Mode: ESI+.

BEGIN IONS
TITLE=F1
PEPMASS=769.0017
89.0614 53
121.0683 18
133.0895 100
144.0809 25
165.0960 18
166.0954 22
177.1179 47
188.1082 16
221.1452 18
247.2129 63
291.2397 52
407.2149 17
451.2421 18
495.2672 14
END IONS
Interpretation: Low-mass fragments fit 89.0614 C4H9O2+. RT 6.9 min.

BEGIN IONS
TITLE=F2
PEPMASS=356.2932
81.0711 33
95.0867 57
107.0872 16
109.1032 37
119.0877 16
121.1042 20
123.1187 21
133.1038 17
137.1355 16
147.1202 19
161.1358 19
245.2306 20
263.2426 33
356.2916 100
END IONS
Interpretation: Formula candidates: C24H38NO+ 0.85. If right, neutral C24H37NO, [M+H]+. Assuming C24H38NO+: fragment formulas: 123.1187 C9H15+, 109.1032 C8H13+, 107.0872 C8H11+, 95.0867 C7H11+, 81.0711 C6H9+. RT 7.6 min.

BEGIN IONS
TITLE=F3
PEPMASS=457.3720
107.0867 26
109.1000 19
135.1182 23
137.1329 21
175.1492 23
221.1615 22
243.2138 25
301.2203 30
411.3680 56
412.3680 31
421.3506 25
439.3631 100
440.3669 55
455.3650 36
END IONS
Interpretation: Ion formula probably C30H49O3+. This scan alone may not settle the call. Confidence 0.84. RT 9.0 min.
Assigned peaks: 439.3631 = C30H47O2+ | 421.3506 = C30H45O+ | 301.2203 = C20H29O2+ | 243.2138 = C18H27+ | 175.1492 = C13H19+ | 137.1329 = C10H17+ | 135.1182 = C10H15+ | 109.1000 = C8H13+ | 107.0867 = C8H11+

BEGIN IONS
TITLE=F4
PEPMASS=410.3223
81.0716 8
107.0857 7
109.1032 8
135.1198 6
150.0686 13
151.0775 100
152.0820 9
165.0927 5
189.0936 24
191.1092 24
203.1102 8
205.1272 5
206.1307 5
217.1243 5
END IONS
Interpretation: Low-mass fragments fit 109.1032 C8H13+, 81.0716 C6H9+. RT 9.4 min.

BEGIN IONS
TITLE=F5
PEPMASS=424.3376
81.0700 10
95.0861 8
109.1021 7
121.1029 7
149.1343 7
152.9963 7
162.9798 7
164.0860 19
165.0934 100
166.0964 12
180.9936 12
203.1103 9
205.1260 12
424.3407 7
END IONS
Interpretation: Low-mass fragments fit 149.1343 C11H17+, 121.1029 C9H13+, 109.1021 C8H13+. RT 9.7 min.

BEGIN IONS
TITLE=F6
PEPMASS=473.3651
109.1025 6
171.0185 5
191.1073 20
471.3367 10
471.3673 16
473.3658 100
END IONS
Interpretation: Ion formula probably C30H49O4+. This scan alone may not settle the call. RT 9.8 min.

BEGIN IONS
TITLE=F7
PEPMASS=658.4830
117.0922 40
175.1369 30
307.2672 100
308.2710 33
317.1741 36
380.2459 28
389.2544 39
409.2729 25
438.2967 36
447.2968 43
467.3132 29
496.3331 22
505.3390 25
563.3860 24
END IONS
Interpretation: No annotation. RT 11.3 min.

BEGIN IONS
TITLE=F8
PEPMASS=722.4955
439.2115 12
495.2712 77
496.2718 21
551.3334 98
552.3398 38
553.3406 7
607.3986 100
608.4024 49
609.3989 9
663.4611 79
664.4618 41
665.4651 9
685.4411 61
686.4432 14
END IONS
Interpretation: Formula candidates: C37H73NO10P+ 0.26. RT 11.4 min.

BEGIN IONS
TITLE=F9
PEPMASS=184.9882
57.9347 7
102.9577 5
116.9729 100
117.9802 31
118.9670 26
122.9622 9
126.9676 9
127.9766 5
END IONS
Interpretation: Reads as inorganic or metal-containing ion. Confidence 0.80. RT 11.7 min.

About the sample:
Species: Homo sapiens
MS platform: maXis
Preparation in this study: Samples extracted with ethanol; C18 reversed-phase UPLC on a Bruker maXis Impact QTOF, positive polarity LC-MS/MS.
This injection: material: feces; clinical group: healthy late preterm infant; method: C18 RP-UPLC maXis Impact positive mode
